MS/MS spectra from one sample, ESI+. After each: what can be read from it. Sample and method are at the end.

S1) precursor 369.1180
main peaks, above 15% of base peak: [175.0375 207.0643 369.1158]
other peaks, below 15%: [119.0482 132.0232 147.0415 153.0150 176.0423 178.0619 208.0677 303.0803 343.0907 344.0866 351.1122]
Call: Ion C17H21O9+, likely [M+H]+ of C17H20O9; structure open. This scan alone may not settle the call. Eluted at 2.8 min.
Assigned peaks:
  119.0482 = C8H7O+
  175.0375 = C10H7O3+
  207.0643 = C11H11O4+
  369.1158 = C17H21O9+ (precursor)

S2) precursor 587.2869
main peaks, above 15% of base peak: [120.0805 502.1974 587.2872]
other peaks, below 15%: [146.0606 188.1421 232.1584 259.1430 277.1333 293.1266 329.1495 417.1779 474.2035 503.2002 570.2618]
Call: Ion C33H39N4O6+, likely [M+H]+ of C33H38N4O6; structure open. Eluted at 2.9 min.
Assigned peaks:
  120.0805 = C8H10N+
  146.0606 = C9H8NO+
  188.1421 = C13H18N+
  259.1430 = C15H19N2O2+
  277.1333 = C18H17N2O+
  329.1495 = C18H21N2O4+
  502.1974 = C28H28N3O6+ (C5H11N lost)
  570.2618 = C33H36N3O6+ (NH3 lost)
  587.2872 = C33H39N4O6+ (precursor)

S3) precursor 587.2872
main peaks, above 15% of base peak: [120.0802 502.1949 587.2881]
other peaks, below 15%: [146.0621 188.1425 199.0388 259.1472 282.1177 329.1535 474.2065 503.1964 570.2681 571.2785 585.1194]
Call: Ion C33H39N4O6+, likely [M+H]+ of C33H38N4O6; structure open. Eluted at 3.0 min.
Assigned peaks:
  120.0802 = C8H10N+
  188.1425 = C13H18N+
  199.0388 = C12H7O3+
  259.1472 = C20H19+
  329.1535 = C23H21O2+
  474.2065 = C32H28NO3+
  502.1949 = C28H28N3O6+ (C5H11N lost)
  587.2881 = C33H39N4O6+ (precursor)

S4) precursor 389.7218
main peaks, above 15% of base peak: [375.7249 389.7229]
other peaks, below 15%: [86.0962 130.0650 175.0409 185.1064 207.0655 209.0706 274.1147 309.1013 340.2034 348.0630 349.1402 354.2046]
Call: Low-mass fragments fit 130.0650 C9H8N+, 86.0962 C5H12N+. Possible markers: 130.0650 (indole methylene), 86.0962 (leucine or isoleucine immonium). Formula: undetermined. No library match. Eluted at 3.0 min.

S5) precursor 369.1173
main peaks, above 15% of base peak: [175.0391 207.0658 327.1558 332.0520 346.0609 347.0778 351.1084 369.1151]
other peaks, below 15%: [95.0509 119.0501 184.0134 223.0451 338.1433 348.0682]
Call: Tentative composition C17H21O9+. Possibly formed in the source. Much of the strong signal is not assigned to this ion. Eluted at 3.0 min.

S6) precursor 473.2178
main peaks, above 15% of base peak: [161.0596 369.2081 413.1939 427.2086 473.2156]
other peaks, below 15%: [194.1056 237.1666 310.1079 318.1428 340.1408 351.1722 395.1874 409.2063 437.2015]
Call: The ion is C26H33O8+. This scan alone may not settle the call. Eluted at 3.0 min.

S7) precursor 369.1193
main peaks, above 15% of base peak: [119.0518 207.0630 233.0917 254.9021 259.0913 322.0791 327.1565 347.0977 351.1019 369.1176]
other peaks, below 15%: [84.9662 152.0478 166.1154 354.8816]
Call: The ion is C17H21O9+. This scan alone may not settle the call. Much of the strong signal is not assigned to this ion. Eluted at 3.1 min.

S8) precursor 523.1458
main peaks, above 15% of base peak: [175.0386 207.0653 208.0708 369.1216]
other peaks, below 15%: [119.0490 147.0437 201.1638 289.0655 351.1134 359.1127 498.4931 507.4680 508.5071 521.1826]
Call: Tentative composition C24H27O13+. Eluted at 3.1 min.
Assigned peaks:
  119.0490 = C8H7O+
  147.0437 = C9H7O2+
  175.0386 = C10H7O3+
  201.1638 = C15H21+
  207.0653 = C11H11O4+
  359.1127 = C19H19O7+

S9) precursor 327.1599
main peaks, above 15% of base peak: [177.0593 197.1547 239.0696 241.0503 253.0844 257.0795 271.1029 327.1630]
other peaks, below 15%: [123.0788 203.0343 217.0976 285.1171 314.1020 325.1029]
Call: Formula: undetermined. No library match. Eluted at 3.1 min.

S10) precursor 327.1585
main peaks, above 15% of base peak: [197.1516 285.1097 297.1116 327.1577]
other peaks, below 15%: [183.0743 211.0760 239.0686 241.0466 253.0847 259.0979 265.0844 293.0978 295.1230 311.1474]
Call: Tentatively Dentatin, C=CC(C)(C)c1c2c(c(OC)c3ccc(=O)oc13)C=CC(C)(C)O2 or a related isomer (C20H22O4, [M+H]+). Eluted at 3.1 min.

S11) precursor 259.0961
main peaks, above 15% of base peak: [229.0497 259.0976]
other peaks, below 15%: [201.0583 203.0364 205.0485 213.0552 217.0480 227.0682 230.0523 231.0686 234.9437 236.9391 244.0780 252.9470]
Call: The ion is C15H15O4+. This scan alone may not settle the call. Eluted at 3.2 min.
Assigned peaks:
  205.0485 = C11H9O4+ (C4H6 lost)
  213.0552 = C13H9O3+ (C2H6O lost)
  217.0480 = C12H9O4+ (C3H6 lost)
  227.0682 = C14H11O3+ (CH4O lost)
  229.0497 = C13H9O4+ (C2H6 lost)
  259.0976 = C15H15O4+ (precursor)
Chance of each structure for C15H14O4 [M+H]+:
  0.08 5-Methoxyseselin, COc1cc2c(c3oc(=O)ccc13)C=CC(C)(C)O2
  0.07 4-methoxy-8,8-dimethylpyrano[2,3-f]chromen-2-one, COc1cc(=O)oc2c3c(ccc12)OC(C)(C)C=C3
  0.05 Alloxanthoxyletin, COc1cc2oc(=O)ccc2c2c1C=CC(C)(C)O2
  0.03 Xanthoxyletin, COc1c2c(cc3oc(=O)ccc13)OC(C)(C)C=C2
  0.77 none of these

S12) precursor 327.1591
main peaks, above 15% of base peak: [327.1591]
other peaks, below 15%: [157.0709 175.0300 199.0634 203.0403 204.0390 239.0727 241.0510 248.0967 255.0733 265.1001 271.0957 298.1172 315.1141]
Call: The ion is C20H23O4+. This scan alone may not settle the call. Eluted at 3.2 min.

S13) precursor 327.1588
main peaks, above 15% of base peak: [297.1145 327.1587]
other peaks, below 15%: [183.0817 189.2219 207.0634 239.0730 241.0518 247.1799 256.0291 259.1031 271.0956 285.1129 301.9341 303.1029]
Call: The ion is C20H23O4+. Eluted at 3.2 min.

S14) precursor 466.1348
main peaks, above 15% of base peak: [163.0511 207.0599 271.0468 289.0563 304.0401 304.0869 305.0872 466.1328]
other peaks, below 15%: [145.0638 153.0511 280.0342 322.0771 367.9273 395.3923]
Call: Tentative composition C21H24NO11+. Eluted at 3.2 min.

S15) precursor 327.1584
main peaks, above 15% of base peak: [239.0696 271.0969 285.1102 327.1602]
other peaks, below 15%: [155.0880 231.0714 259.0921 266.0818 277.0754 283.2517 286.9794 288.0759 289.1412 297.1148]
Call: Ion C20H23O4+, likely [M+H]+ of C20H22O4; structure open. Eluted at 3.2 min.

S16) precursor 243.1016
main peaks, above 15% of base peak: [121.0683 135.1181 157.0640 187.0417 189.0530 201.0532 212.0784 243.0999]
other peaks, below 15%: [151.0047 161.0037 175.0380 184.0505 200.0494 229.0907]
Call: The ion is C15H15O3+. Eluted at 3.3 min.

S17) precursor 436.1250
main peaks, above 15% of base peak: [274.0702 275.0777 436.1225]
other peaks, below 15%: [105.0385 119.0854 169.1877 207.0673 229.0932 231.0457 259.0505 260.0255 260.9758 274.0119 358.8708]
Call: Ion C20H22NO10+, likely [M+H]+ of C20H21NO10; structure open. This scan alone may not settle the call. Eluted at 3.5 min.
Assigned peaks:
  274.0702 = C14H12NO5+
  436.1225 = C20H22NO10+ (precursor)

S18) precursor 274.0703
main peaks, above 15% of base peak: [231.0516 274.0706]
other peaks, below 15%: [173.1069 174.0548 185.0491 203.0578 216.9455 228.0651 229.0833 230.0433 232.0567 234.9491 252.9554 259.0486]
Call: Ion C14H12NO5+, likely [M+H]+ of C14H11NO5; structure open. Eluted at 3.5 min.
Assigned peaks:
  174.0548 = C10H8NO2+
  228.0651 = C13H10NO3+ (CH2O2 lost)
  230.0433 = C12H8NO4+ (C2H4O lost)
  274.0706 = C14H12NO5+ (precursor)
Chance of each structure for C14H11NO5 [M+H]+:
  0.09 COc1c2oc(O)c3c(C)c-2c(C)c(c1=N)C(=O)C3=O
  0.06 COc1ccc2c3oc(=O)cc(O)c3c(=O)n(C)c2c1
  0.85 none of these

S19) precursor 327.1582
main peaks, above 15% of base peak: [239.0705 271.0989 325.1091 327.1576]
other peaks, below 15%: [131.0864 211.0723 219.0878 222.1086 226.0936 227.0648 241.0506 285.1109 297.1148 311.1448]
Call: Tentative composition C20H23O4+. Eluted at 3.5 min.

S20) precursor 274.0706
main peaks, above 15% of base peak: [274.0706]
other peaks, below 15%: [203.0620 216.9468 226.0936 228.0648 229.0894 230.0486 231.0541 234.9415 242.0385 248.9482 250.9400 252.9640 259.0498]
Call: Tentative composition C14H12NO5+. Eluted at 3.6 min.

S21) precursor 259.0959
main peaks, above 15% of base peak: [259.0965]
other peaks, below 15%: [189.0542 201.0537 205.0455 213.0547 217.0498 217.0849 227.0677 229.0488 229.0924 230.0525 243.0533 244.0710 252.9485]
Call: The ion is C15H15O4+. Eluted at 3.7 min.

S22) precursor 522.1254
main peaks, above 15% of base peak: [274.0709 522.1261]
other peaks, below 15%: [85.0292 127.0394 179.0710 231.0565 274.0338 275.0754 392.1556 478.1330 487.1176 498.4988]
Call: Formula candidates: C23H24NO13+ 0.40. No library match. Eluted at 3.7 min.

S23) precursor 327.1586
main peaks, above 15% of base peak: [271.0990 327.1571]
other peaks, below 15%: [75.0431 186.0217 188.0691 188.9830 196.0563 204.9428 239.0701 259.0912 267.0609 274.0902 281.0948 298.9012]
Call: Tentative composition C20H23O4+. Eluted at 3.8 min.

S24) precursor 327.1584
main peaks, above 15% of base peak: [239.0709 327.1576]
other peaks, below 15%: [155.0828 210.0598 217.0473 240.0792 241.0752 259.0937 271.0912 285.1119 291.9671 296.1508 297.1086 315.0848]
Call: Tentative composition C20H23O4+. Eluted at 3.8 min.

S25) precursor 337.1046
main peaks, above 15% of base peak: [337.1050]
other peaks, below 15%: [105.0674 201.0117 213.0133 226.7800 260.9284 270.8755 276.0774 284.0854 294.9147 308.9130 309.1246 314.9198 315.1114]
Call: Tentative composition C18H18NaO5+. Another ion of the same compound would help confirm this. Eluted at 3.9 min.

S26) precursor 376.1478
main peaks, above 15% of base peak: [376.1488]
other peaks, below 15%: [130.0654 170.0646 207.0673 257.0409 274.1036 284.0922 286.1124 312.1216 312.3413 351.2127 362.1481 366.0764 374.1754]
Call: Ion C18H22N3O6+, likely [M+H]+ of C18H21N3O6; structure open. This scan alone may not settle the call. Eluted at 3.9 min.
Assigned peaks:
  130.0654 = C9H8N+
  170.0646 = C4H12NO6+
  274.1036 = C10H16N3O6+
  284.0922 = C16H14NO4+ (C2H8N2O2 lost)
  376.1488 = C18H22N3O6+ (precursor)
Chance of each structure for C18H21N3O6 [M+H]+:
  0.08 CC(NC(=O)CCC(NC(=O)Cc1c[nH]c2ccccc12)C(=O)O)C(=O)O (in silico)
  0.03 CCOC(=O)C(NC(=O)C(Cc1c[nH]c2ccccc12)=NO)C(=O)OCC
  0.89 none of these

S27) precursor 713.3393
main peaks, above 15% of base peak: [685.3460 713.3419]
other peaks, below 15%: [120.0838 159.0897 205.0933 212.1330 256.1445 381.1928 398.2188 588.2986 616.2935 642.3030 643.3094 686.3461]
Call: Ion C37H45N8O7+, likely [M+H]+ of C37H44N8O7; structure open. This scan alone may not settle the call. Eluted at 3.9 min.
Assigned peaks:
  256.1445 = C15H18N3O+
  642.3030 = C34H40N7O6+ (C3H5NO lost)
  685.3460 = C36H45N8O6+ (CO lost)
  713.3419 = C37H45N8O7+ (precursor)
Chance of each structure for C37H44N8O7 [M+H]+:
  0.19 CC1NC(=O)CNC(=O)CNC(=O)C(Cc2ccccc2)NC(=O)C(Cc2c[nH]c3ccccc23)NC(=O)C2CCCN2C(=O)C2CCCN2C1=O (in silico)
  0.81 none of these

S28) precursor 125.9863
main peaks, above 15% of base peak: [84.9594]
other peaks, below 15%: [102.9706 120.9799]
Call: Probably not a sample metabolite as such: calcium adduct ion, CaC3H4NO2+. Eluted at 4.1 min.

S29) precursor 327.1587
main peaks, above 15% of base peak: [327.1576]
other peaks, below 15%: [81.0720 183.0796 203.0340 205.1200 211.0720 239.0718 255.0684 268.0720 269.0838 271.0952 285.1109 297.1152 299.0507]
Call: Tentative composition C20H23O4+. Eluted at 4.1 min.

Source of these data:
Species: Citrus sinensis
Acquired on: maXis 4G
Study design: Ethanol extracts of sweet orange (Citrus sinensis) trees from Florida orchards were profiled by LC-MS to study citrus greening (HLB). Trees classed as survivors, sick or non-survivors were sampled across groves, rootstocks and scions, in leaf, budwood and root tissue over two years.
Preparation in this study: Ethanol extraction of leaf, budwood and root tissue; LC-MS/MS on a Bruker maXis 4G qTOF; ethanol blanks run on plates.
Run details: genotype: rootstock Swingle; material: Budwood; setting: orchard grove; health: Sick; disease rating: 3.5; strain: Hamlin scion; extract: ethanol
Title: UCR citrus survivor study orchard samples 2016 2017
